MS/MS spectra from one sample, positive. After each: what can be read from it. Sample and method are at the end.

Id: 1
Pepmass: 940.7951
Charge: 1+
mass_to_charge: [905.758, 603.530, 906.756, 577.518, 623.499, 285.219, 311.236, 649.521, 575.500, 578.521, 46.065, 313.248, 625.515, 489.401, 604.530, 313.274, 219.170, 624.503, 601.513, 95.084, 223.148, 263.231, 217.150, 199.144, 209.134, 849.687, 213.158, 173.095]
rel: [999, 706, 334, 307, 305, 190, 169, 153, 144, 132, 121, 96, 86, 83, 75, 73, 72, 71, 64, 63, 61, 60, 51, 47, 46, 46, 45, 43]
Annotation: Mass differences fit H2O + NH3 to 905.758. Fragment formulas: 906.756 C58H100NO6+, 905.758 C59H101O6+. Tentative composition C59H106NO7+. (p = 0.59).

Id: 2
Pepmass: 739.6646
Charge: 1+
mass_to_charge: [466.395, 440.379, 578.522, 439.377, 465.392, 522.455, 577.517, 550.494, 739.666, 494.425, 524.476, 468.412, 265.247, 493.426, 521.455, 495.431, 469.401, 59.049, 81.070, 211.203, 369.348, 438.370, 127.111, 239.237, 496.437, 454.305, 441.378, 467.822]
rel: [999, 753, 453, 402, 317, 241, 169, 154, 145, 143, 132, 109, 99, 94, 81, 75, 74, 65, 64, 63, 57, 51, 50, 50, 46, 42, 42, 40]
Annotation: Low-mass fragments fit 127.111 C8H15O+, 81.070 C6H9+, 59.049 C3H7O+.

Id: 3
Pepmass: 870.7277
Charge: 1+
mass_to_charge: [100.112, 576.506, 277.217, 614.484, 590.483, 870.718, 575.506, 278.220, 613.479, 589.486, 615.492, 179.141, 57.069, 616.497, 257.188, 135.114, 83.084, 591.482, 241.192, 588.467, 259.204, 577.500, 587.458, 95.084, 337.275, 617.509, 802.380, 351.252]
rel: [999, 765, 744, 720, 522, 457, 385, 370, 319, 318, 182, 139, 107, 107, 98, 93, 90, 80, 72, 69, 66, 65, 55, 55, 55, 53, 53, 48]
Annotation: Low-mass fragments fit 100.112 C6H14N+, 57.069 C4H9+.

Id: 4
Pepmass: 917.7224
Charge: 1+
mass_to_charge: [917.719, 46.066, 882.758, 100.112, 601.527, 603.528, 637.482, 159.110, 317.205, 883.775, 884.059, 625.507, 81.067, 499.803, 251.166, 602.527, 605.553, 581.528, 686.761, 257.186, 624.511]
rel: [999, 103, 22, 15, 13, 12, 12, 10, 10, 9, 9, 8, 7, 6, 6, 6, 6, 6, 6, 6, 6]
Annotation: Low-mass fragments fit 100.112 C6H14N+, 46.066 C2H8N+.

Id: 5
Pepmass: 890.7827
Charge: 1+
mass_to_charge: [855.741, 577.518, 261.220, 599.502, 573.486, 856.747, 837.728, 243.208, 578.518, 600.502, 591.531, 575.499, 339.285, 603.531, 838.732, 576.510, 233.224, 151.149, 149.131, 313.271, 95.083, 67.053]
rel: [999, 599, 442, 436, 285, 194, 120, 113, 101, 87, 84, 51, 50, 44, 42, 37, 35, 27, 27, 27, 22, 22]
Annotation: Mass differences fit H2O + NH3 to 855.741. Peaks explained: 855.741 C55H99O6+, 577.518 C37H69O4+. Likely formula C55H100O7 ([M+NH4]+, ion C55H104NO7+). Likely class: Glycerolipids. (p = 0.97).

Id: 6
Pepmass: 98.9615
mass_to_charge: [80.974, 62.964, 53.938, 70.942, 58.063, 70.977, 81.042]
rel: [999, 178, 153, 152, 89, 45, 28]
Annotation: Likely inorganic or metal-containing ion. (p = 0.80).

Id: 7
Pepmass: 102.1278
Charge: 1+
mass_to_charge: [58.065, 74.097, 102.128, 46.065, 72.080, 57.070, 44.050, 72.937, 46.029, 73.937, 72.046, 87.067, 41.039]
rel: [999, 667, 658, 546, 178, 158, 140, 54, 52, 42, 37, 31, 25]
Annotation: Mass differences fit C2H4 to 74.097, C2H7N to 57.070, C4H8 to 46.065. Fragments: 74.097 C4H12N+, 72.080 C4H10N+, 58.065 C3H8N+, 46.065 C2H8N+. Likely Triethylamine, CCN(CC)CC (C6H15N, [M+H]+). Likely class: Organonitrogen compounds. (p = 0.80).
Ranked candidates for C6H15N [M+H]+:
- Triethylamine, CCN(CC)CC, p=80%
- not listed, p=20%

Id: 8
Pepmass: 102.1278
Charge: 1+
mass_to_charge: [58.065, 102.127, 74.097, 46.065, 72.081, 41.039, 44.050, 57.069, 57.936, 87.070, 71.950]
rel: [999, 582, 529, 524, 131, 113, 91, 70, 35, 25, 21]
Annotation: Mass differences fit C2H4 to 74.097, C4H8 to 46.065. Assigned ions: 74.097 C4H12N+, 72.081 C4H10N+, 58.065 C3H8N+, 46.065 C2H8N+. Likely Triethylamine, CCN(CC)CC (C6H15N, [M+H]+). Likely class: Organonitrogen compounds. (p = 0.80).
Ranked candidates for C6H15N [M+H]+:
- Triethylamine, CCN(CC)CC, p=80%
- not listed, p=20%

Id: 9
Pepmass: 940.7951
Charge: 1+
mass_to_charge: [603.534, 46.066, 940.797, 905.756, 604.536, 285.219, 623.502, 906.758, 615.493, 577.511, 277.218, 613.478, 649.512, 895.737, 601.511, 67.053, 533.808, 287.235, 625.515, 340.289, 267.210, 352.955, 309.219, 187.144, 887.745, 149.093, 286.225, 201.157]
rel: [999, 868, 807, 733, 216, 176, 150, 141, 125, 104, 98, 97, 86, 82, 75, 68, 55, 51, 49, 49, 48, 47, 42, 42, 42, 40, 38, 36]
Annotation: Mass differences fit H2O + NH3 to 905.756. Tentative composition C59H106NO7+. (p = 0.59).

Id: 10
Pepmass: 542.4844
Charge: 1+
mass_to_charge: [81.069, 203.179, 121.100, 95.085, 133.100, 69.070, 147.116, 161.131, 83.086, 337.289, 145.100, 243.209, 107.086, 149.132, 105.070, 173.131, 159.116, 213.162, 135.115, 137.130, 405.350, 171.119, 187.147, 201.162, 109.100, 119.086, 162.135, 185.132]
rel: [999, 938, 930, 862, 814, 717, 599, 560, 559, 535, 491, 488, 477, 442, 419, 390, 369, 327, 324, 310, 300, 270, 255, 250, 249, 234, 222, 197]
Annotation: Low-mass fragments fit 121.100 C9H13+, 95.085 C7H11+, 83.086 C6H11+, 81.069 C6H9+, 69.070 C5H9+.

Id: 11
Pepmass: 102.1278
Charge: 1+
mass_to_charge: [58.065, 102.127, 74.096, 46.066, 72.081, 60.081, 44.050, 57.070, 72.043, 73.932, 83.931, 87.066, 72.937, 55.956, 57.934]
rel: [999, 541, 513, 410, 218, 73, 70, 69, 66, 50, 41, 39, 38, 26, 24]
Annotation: Mass differences fit C2H4 to 74.096, C4H8 to 46.066. Fragment formulas: 74.096 C4H12N+, 72.081 C4H10N+, 60.081 C3H10N+, 58.065 C3H8N+, 46.066 C2H8N+, 44.050 C2H6N+. Likely Triethylamine, CCN(CC)CC (C6H15N, [M+H]+). Likely class: Organonitrogen compounds. (p = 0.79).
Ranked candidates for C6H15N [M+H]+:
- Triethylamine, CCN(CC)CC, p=79%
- not listed, p=21%

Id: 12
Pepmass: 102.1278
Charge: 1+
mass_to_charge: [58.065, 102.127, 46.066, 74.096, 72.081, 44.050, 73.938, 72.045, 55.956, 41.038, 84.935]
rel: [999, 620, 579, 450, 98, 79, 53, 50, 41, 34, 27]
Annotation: Mass differences fit C2H4 to 74.096, C4H8 to 46.066. Main product ions: 74.096 C4H12N+, 72.081 C4H10N+, 58.065 C3H8N+, 46.066 C2H8N+, 44.050 C2H6N+. Likely Triethylamine, CCN(CC)CC (C6H15N, [M+H]+). Likely class: Organonitrogen compounds. (p = 0.80).
Ranked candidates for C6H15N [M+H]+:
- Triethylamine, CCN(CC)CC, p=80%
- not listed, p=20%

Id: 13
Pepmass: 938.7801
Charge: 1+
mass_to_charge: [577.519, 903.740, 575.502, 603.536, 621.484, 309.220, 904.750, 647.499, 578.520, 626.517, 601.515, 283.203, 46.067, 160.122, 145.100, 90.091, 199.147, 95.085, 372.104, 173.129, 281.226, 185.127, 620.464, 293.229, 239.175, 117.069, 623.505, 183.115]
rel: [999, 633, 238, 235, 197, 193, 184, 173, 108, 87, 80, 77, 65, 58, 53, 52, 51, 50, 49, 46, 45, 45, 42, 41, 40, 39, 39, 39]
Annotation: Mass differences fit H2O + NH3 to 903.740. Low-mass fragments fit 95.085 C7H11+, 90.091 C4H12NO+.

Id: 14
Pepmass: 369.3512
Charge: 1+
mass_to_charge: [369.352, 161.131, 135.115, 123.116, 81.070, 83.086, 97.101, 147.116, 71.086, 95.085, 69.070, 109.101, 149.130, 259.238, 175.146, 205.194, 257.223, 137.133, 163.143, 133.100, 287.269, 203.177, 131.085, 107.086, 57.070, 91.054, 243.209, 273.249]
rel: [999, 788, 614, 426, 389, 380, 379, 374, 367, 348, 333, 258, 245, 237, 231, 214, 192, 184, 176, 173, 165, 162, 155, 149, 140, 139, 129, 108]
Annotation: Low-mass fragments fit 147.116 C11H15+, 123.116 C9H15+, 97.101 C7H13+, 95.085 C7H11+, 81.070 C6H9+.

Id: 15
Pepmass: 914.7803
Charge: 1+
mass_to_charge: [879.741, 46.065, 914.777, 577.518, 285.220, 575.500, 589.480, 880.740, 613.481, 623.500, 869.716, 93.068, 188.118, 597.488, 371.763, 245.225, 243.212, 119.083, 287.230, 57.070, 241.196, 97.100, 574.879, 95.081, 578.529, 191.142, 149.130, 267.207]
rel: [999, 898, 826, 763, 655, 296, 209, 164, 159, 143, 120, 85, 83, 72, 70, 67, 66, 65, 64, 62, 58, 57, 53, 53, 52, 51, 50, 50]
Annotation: Mass differences fit H2O + NH3 to 879.741. Main product ions: 880.740 C56H98NO6+, 879.741 C57H99O6+, 589.480 C37H65O5+, 577.518 C37H69O4+, 575.500 C37H67O4+, 285.220 C20H29O+. Tentative composition C57H104NO7+. (p = 0.65).

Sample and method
Organism: Homo sapiens
MS platform: 6545 Q-TOF LC/MS
Study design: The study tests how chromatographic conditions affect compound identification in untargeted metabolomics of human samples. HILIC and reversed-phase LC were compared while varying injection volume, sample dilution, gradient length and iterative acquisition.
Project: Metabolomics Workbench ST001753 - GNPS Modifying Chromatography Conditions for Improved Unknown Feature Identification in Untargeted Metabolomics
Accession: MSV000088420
